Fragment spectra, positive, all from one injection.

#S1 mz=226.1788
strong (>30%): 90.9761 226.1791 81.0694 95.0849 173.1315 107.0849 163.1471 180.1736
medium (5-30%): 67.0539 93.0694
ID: The ion is C13H24NO2+. Estimated probability 1.00. RT = 11.6 min.
Assigned peaks: 67.0539 C5H7+; 81.0694 C6H9+; 93.0694 C7H9+; 95.0849 C7H11+; 107.0849 C8H11+; 163.1471 C12H19+; 173.1315 C13H17+; 180.1736 C12H22N+; 226.1791 precursor

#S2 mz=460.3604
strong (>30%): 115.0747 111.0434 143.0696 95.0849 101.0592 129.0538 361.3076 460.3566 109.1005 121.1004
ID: Candidate ion formulas, none certain: C25H50NO6+ (96% of fragment height). Assuming C25H50NO6+: fragments: 361.3076 C24H41O2+, 143.0696 C7H11O3+, 129.0538 C6H9O3+, 121.1004 C9H13+, 115.0747 C6H11O2+, 111.0434 C6H7O2+, 109.1005 C8H13+, 101.0592 C5H9O2+, 95.0849 C7H11+. RT = 11.6 min

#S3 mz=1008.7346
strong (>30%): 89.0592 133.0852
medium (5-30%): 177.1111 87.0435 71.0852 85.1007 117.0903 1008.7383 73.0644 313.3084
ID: [M+NH4]+ of C50H102O18; a weak lead is CCCCCCCCCCCCCCCCOCCOCCOCCOCCOCCOCCOCCOCCOCCOCCOCCOCCOCCOCCOCCOCCOCCO or something close to it. Estimated probability 0.56. RT = 11.6 min.
Ranked candidates for C50H102O18 [M+NH4]+: CCCCCCCCCCCCCCCCOCCOCCOCCOCCOCCOCCOCCOCCOCCOCCOCCOCCOCCOCCOCCOCCOCCO, p=0.56; other, p=0.44
Assigned peaks: 71.0852 C5H11+; 73.0644 C4H9O+; 85.1007 C6H13+; 87.0435 C4H7O2+; 89.0592 C4H9O2+; 117.0903 C6H13O2+; 133.0852 C6H13O3+; 177.1111 C8H17O4+; 313.3084 C20H41O2+; 1008.7383 precursor

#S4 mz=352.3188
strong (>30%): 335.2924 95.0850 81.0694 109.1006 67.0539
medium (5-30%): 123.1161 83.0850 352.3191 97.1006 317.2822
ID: Tentatively the lipid FA 22:3 (C22H38O2, [M+NH4]+). Estimated probability 0.54. RT = 11.6 min.
Assigned peaks: 67.0539 C5H7+; 81.0694 C6H9+; 83.0850 C6H11+; 95.0850 C7H11+; 97.1006 C7H13+; 109.1006 C8H13+; 123.1161 C9H15+; 317.2822 C22H37O+; 335.2924 C22H39O2+; 352.3191 precursor

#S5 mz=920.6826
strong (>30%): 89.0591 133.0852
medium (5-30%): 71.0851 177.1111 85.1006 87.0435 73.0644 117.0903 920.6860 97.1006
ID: [M+NH4]+ of C46H94O16; a weak lead is CCCCCCCCCCCCCCCCOCCOCCOCCOCCOCCOCCOCCOCCOCCOCCOCCOCCOCCOCCOCCO or something close to it. Estimated probability 0.51. RT = 11.6 min.
Ranked candidates for C46H94O16 [M+NH4]+: CCCCCCCCCCCCCCCCOCCOCCOCCOCCOCCOCCOCCOCCOCCOCCOCCOCCOCCOCCOCCO, p=0.37; other, p=0.63
Assigned peaks: 71.0851 C5H11+; 73.0644 C4H9O+; 85.1006 C6H13+; 87.0435 C4H7O2+; 89.0591 C4H9O2+; 97.1006 C7H13+; 117.0903 C6H13O2+; 133.0852 C6H13O3+; 177.1111 C8H17O4+; 920.6860 precursor

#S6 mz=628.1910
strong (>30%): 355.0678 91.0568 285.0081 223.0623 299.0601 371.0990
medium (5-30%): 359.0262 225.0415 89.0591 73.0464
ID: Likely siloxane background ion. Estimated probability 0.95. RT = 11.7 min

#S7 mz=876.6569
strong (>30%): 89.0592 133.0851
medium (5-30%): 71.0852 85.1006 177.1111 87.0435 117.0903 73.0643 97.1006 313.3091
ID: [M+NH4]+ of C44H90O15; a weak lead is CCCCCCCCCCCCCCCCOCCOCCOCCOCCOCCOCCOCCOCCOCCOCCOCCOCCOCCOCCO or something close to it. Estimated probability 0.52. RT = 11.7 min.
Ranked candidates for C44H90O15 [M+NH4]+: CCCCCCCCCCCCCCCCOCCOCCOCCOCCOCCOCCOCCOCCOCCOCCOCCOCCOCCOCCO, p=0.43; other, p=0.57
Assigned peaks: 71.0852 C5H11+; 73.0643 C4H9O+; 85.1006 C6H13+; 87.0435 C4H7O2+; 89.0592 C4H9O2+; 97.1006 C7H13+; 117.0903 C6H13O2+; 133.0851 C6H13O3+; 177.1111 C8H17O4+; 313.3091 C20H41O2+

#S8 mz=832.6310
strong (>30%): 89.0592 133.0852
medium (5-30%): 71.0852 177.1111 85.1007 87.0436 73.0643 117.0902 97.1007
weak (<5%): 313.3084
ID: [M+NH4]+ of C42H86O14; a weak lead is CCCCCCCCCCCCCCCCOCCOCCOCCOCCOCCOCCOCCOCCOCCOCCOCCOCCOCCO or something close to it. Estimated probability 0.56. RT = 11.7 min.
Ranked candidates for C42H86O14 [M+NH4]+: CCCCCCCCCCCCCCCCOCCOCCOCCOCCOCCOCCOCCOCCOCCOCCOCCOCCOCCO, p=0.56; other, p=0.44
Assigned peaks: 71.0852 C5H11+; 73.0643 C4H9O+; 85.1007 C6H13+; 87.0436 C4H7O2+; 89.0592 C4H9O2+; 97.1007 C7H13+; 117.0902 C6H13O2+; 133.0852 C6H13O3+; 177.1111 C8H17O4+; 313.3084 C20H41O2+

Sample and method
Listed for the study as a whole: environmental samples, Synechococcus
Instrument: Q Exactive Plus
Preparation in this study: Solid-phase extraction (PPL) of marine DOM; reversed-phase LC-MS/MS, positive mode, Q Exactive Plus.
This injection: material: marine dissolved organic matter; method: positive mode MS2, Q Exactive Plus
Dataset: DOM Inter-Laboratory-LCMS-2021-Lab030
